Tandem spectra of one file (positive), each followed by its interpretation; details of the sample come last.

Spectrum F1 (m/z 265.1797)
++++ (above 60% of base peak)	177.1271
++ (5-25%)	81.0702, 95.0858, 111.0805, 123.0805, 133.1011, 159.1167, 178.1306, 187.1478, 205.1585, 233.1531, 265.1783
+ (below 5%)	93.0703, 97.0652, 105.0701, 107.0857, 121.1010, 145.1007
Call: Small ions: 123.0805 C8H11O+, 111.0805 C7H11O+, 95.0858 C7H11+, 81.0702 C6H9+. Retention time: 4.8 min.

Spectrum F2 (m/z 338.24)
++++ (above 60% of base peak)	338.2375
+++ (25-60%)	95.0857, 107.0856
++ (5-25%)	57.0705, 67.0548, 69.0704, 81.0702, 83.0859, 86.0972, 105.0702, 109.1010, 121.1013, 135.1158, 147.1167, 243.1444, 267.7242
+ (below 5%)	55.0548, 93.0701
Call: Small ions: 109.1010 C8H13+, 107.0856 C8H11+, 105.0702 C8H9+, 95.0857 C7H11+, 93.0701 C7H9+, 86.0972 C5H12N+, 83.0859 C6H11+, 81.0702 C6H9+, 69.0704 C5H9+, 67.0548 C5H7+, 57.0705 C4H9+, 55.0548 C4H7+. Possible markers: 86.0972 (leucine or isoleucine immonium). Retention time: 4.7 min.

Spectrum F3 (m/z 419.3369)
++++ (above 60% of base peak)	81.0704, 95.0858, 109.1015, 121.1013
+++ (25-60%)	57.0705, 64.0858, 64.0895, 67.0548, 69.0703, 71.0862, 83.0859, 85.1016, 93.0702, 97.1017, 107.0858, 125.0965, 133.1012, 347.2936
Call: Small ions: 125.0965 C8H13O+, 109.1015 C8H13+, 107.0858 C8H11+, 97.1017 C7H13+, 95.0858 C7H11+, 93.0702 C7H9+, 85.1016 C6H13+, 83.0859 C6H11+, 81.0704 C6H9+, 71.0862 C5H11+, 69.0703 C5H9+, 67.0548 C5H7+, 57.0705 C4H9+. Retention time: 4.7 min.

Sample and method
Species: Euphorbiaceae
Mass spectrometer: Q-Exactive Plus
Preparation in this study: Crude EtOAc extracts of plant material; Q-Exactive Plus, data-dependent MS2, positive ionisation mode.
Setting: New Caledonia
Extract: ethyl acetate
Method: Q-Exactive Plus, ddMS2, positive mode
Material: plant crude extract
Project: New Caledonian Euphorbiaceae part1
